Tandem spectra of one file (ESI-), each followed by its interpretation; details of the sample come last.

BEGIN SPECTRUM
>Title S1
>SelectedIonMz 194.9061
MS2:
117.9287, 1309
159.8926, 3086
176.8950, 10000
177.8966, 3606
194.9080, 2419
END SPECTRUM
Likely inorganic or metal-containing ion. It comes off at 0.2 min.

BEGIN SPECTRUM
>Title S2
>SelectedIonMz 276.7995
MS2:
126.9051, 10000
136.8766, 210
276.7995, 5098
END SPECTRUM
Likely inorganic or metal-containing ion. This scan alone may not settle the call. It comes off at 0.5 min.

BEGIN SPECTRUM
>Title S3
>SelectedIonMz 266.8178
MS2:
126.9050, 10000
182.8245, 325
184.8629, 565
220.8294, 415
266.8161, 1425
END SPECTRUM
Likely inorganic or metal-containing ion. This scan alone may not settle the call. It comes off at 0.5 min.

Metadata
Source: Asparagopsis taxiformis
Instrument: Bruker timsTOF
Sample metadata: material: gametophyte thalli; time: Spring; sampling year: 2022; month: 4; temp: 18; fractiontype: H'
Project: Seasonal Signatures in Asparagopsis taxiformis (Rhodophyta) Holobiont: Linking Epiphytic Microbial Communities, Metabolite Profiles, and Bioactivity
